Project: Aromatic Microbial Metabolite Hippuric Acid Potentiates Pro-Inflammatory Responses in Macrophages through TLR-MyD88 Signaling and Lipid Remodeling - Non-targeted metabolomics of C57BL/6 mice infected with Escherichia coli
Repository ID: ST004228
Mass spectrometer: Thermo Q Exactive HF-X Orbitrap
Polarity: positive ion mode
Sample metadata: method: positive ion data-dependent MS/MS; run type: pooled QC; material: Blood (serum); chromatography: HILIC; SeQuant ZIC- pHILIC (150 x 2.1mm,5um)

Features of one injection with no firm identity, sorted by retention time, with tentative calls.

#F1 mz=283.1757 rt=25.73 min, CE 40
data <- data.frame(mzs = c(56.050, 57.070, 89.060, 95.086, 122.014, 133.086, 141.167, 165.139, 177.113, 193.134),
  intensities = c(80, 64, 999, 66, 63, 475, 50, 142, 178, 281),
  label = c(NA, "C4H9+", "C4H9O2+ loss of C8H18O5", "C7H11+ loss of C5H16O7", NA, "C6H13O3+ loss of C6H14O4", NA, NA, "C8H17O4+ loss of C4H10O3", NA))
Interpretation: [M+H]+ of C12H26O7; best candidate, uncertain: Hexaethylene glycol, OCCOCCOCCOCCOCCOCCO. Likely class: Organooxygen compounds. Confidence 0.62.
Chance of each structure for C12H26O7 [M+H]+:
- 0.62 Hexaethylene glycol, OCCOCCOCCOCCOCCOCCO
- 0.38 other

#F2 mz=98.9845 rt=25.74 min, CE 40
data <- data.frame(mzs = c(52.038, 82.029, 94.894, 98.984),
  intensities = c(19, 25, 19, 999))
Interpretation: Ion formula probably C2H4KO2+. Possibly formed in the source. The spectrum may be mixed.

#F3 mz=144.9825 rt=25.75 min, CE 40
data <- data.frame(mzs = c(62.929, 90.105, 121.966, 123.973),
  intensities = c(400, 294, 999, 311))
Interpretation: Likely inorganic or metal-containing ion. Confidence 0.65.

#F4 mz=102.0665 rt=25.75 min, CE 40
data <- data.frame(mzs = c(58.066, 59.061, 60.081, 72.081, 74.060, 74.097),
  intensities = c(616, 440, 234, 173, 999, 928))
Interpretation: Ion C3H8N3O+, likely [M+H]+ of C3H7N3O; structure open. The spectrum may be mixed.

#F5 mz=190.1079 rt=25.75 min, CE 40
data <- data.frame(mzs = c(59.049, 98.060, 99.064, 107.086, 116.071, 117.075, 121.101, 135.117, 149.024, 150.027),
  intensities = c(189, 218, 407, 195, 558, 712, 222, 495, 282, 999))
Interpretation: Ion formula probably C8H16NO4+. Some main peaks are unassigned, so the spectrum may be mixed.

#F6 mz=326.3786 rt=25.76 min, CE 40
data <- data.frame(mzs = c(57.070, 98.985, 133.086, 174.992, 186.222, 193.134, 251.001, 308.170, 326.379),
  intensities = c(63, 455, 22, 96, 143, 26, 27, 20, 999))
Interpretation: Ion formula C22H48N+; adduct and structure open.

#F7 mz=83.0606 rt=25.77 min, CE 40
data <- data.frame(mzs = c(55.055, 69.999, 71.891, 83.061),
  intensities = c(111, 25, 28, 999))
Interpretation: Ion formula C4H7N2+; adduct and structure open.

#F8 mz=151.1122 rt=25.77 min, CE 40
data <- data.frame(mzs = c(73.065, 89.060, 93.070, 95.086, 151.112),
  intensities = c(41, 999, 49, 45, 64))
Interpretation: Ion formula C10H15O+; adduct and structure open. Some main peaks are unassigned, so the spectrum may be mixed. The spectrum may be mixed.

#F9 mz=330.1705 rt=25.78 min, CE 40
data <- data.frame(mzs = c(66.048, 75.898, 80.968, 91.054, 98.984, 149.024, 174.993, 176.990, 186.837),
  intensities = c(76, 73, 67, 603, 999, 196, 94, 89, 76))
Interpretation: Ion formula C19H24NO4+; adduct and structure open. Another ion of the same compound would help confirm this. Some main peaks are unassigned, so the spectrum may be mixed.

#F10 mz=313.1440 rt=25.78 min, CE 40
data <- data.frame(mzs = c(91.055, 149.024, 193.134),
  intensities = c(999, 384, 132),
  label = c("C7H7+", "C8H5O3+ loss of C11H16O", NA))
Interpretation: Ion formula probably C19H21O4+. Another ion of the same compound would help confirm this. Confidence 0.70.

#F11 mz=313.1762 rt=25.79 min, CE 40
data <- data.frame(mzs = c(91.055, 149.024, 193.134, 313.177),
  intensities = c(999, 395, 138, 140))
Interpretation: Ranked ion formulas (unconfirmed): C15H25N2O5+ (score 0.95, explains 96%). If right, neutral C15H24N2O5, [M+H]+. Assuming C15H25N2O5+: main product ions: 193.134 C11H17N2O+, 149.024 C8H5O3+, 91.055 C7H7+. The spectrum may be mixed.

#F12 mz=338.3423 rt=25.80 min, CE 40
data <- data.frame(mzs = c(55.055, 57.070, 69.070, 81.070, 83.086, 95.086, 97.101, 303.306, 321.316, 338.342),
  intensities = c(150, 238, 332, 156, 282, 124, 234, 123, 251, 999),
  label = c("C4H7+", "C4H9+", "C5H9+", "C6H9+", "C6H11+", "C7H11+", "C7H13+", "C22H39+ loss of H2O + NH3", "C22H41O+ loss of NH3", "precursor"))
Interpretation: Ion C22H44NO+, likely [M+H]+ of C22H43NO; structure open. Likely class: Fatty Acyls. Confidence 0.94.

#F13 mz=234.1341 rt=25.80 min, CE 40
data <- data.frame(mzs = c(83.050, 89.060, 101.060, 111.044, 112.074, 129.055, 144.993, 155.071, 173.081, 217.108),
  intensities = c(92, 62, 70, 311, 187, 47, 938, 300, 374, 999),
  label = c("C5H7O+ loss of C5H13NO4", "C4H9O2+ loss of C6H11NO3", "C5H9O2+ loss of C5H11NO3", "C6H7O2+ loss of C4H13NO3", NA, "C6H9O3+ loss of C4H11NO2", NA, "C8H11O3+ loss of C2H9NO2", "C8H13O4+ loss of C2H7NO", "C10H17O5+ loss of NH3"))
Interpretation: [M+NH4]+ of C10H16O5; probably Lactone G (AA-DEG), O=C1CCCCC(=O)OCCOCCO1 or a near isomer. Confidence 0.76.
Chance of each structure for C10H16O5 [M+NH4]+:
- 0.39 Lactone G (AA-DEG), O=C1CCCCC(=O)OCCOCCO1
- 0.03 9,10-dimethyl-1,4,7-trioxacycloundecane-8,11-dione, CC1C(=O)OCCOCCOC(=O)C1C
- 0.58 other

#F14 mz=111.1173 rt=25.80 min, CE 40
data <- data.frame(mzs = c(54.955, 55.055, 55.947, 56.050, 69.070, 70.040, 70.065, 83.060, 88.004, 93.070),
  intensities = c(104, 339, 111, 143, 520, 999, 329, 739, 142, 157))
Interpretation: Neutral losses: C3H6 to 69.070, C4H8 to 55.055. Small ions: 69.070 C5H9+, 55.055 C4H7+. The spectrum may be mixed.

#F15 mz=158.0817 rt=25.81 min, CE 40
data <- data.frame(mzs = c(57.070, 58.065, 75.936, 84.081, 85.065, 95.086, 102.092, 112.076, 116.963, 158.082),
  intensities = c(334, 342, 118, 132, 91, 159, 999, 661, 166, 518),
  label = c("C4H9+ loss of C3H3NO3", "C3H8N+ loss of C4H4O3", NA, "C5H10N+ loss of C2H2O3", "C5H9O+ loss of C2H3NO2", NA, "C5H12NO+ loss of C2O2", "C6H10NO+ loss of CH2O2", NA, "precursor"))
Interpretation: Ion C7H12NO3+, likely [M+H]+ of C7H11NO3; structure open. Confidence 0.78. The spectrum may be mixed.

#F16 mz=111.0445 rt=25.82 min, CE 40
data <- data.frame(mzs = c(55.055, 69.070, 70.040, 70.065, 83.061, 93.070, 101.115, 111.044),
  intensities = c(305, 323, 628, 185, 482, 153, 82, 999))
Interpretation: Small ions: 70.040 C2H4N3+, 55.055 C4H7+. The spectrum may be mixed.

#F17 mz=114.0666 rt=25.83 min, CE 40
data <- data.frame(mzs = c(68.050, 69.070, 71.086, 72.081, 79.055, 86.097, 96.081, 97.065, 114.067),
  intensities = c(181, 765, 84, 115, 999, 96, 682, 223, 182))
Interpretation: Ion formula probably C4H8N3O+. The spectrum may be mixed.

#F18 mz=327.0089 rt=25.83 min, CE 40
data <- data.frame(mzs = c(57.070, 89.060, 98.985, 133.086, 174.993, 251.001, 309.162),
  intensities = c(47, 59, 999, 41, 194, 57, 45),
  label = c("C4H9+", NA, NA, NA, NA, NA, NA))
Interpretation: Ion formula probably C9H19Cl3O4P+. Likely class: Organic phosphoric acids and derivatives. Confidence 0.88.
Chance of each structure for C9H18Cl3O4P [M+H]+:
- 0.30 Tris(1-chloro-2-propyl)phosphate, CC(CCl)OP(=O)(OC(C)CCl)OC(C)CCl
- 0.04 Tris(2-chloropropyl) phosphate, CC(Cl)COP(=O)(OCC(C)Cl)OCC(C)Cl
- 0.66 other

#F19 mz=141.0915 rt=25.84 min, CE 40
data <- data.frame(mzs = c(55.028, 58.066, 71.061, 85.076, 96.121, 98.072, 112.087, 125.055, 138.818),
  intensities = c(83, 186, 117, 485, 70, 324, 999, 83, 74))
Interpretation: Ion C8H13O2+, likely [M+H]+ of C8H12O2; structure open. The spectrum may be mixed.

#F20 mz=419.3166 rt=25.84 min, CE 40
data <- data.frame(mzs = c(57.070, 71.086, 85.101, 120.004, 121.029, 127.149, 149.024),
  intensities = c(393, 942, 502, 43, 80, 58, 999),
  label = c("C4H9+", "C5H11+", "C6H13+", NA, "C7H5O2+", "C9H19+", "C8H5O3+"))
Interpretation: Ion C26H43O4+, likely [M+H]+ of C26H42O4; structure open. Likely class: Benzene and substituted derivatives. Confidence 0.98.
Chance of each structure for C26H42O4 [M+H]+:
- 0.30 Diisononyl phthalate, CC(C)CCCCCCOC(=O)c1ccccc1C(=O)OCCCCCCC(C)C
- 0.05 Bis(3,5,5-trimethylhexyl) phthalate, CC(CCOC(=O)c1ccccc1C(=O)OCCC(C)CC(C)(C)C)CC(C)(C)C
- 0.03 bis(2,4-dimethylheptyl) benzene-1,2-dicarboxylate, CCCC(C)CC(C)COC(=O)c1ccccc1C(=O)OCC(C)CC(C)CCC
- 0.62 other

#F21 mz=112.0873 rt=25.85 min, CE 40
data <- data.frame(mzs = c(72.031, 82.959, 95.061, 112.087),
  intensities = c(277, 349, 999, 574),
  label = c(NA, NA, "C5H7N2+ loss of NH3", "precursor"))
Interpretation: Ion C5H10N3+, likely [M+H]+ of C5H9N3; structure open. Confidence 0.78.
Chance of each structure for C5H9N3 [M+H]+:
- 0.30 Betazole, NCCc1ccn[nH]1
- 0.03 Histamine, NCCc1c[nH]cn1
- 0.67 other

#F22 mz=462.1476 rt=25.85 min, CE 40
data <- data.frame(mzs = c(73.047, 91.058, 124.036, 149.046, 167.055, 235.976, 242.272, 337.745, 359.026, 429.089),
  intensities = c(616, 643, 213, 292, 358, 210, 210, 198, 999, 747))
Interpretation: Likely siloxane background ion. Confidence 0.95.

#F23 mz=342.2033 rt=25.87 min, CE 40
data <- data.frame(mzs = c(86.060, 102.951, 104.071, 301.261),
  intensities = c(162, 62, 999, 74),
  label = c("C4H8NO+", NA, "C4H10NO2+", NA))
Interpretation: Ion formula probably C16H28N3O5+. Confidence 0.83.

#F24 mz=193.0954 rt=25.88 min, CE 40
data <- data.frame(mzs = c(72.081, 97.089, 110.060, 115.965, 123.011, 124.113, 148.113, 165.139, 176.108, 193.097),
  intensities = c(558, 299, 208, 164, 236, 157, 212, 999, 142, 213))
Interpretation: Ion formula C8H14N2NaO2+; adduct and structure open. Another ion of the same compound would help confirm this. The spectrum may be mixed.

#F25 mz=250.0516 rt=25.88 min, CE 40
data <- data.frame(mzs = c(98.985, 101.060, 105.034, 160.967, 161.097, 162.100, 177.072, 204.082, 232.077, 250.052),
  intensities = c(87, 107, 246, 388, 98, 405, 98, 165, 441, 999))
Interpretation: Ion formula probably C7H17KNO4S+. Another ion of the same compound would help confirm this.

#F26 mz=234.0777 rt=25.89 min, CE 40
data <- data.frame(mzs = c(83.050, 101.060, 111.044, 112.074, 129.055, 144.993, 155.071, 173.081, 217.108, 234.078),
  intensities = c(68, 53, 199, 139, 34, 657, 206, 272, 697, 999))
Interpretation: Ion C7H17NNaO4S+, likely [M+Na]+ of C7H17NO4S; structure open. The spectrum may be mixed.

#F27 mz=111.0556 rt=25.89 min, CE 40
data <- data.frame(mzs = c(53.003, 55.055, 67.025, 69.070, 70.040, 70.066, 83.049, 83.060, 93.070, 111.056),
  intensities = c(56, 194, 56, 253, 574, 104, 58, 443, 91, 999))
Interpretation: Ion C5H7N2O+, likely [M+H]+ of C5H6N2O; structure open. The spectrum may be mixed.

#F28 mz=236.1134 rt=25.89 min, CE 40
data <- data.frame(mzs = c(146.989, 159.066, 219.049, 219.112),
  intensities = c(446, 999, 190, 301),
  label = c(NA, "C7H11O4+ loss of C2H7NO2", NA, NA))
Interpretation: Tentatively triacetin, CC(=O)OCC(COC(C)=O)OC(C)=O or a related isomer (C9H14O6, [M+NH4]+). Confidence 0.52.
Chance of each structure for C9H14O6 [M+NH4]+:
- 0.41 triacetin, CC(=O)OCC(COC(C)=O)OC(C)=O
- 0.59 other

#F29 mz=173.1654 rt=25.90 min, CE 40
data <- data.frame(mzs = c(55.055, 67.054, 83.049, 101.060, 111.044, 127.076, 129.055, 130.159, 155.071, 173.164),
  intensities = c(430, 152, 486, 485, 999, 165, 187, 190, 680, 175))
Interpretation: Ion C9H21N2O+, likely [M+H]+ of C9H20N2O; structure open. The spectrum may be mixed.

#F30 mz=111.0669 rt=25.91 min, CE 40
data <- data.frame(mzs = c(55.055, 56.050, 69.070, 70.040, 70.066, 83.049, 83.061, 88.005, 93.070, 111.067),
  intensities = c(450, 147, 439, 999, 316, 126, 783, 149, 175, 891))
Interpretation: Ion formula C4H7N4+; adduct and structure open. The spectrum may be mixed.

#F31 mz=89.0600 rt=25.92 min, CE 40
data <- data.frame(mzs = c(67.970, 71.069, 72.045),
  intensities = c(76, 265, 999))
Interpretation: Ion formula probably C4H9O2+.

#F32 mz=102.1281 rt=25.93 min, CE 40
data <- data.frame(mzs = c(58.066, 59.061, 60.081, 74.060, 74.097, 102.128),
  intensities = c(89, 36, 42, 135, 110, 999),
  label = c("C3H8N+ loss of C3H8", NA, "C3H10N+ loss of C3H6", NA, "C4H12N+ loss of C2H4", "precursor"))
Interpretation: Ion C6H16N+, likely [M+H]+ of C6H15N; structure open. Likely class: Organonitrogen compounds. Confidence 0.91. The spectrum may be mixed.
Chance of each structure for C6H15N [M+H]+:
- 0.37 Triethylamine, CCN(CC)CC
- 0.21 hexylamine, CCCCCCN
- 0.07 1,3-Dimethylbutylamine, CC(C)CC(C)N
- 0.35 other

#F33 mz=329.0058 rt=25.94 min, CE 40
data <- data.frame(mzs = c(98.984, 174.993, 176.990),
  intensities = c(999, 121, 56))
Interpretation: Ion formula probably C9H19Cl3O4P+. Likely class: Organic phosphoric acids and derivatives. The selected precursor is its M+2 isotope peak. Confidence 0.88.

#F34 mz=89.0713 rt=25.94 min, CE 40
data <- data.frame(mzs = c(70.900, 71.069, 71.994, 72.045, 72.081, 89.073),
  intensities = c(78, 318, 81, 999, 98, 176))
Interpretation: Neutral losses: NH3 to 72.045. Small ions: 72.045 C3H6NO+. The spectrum may be mixed.
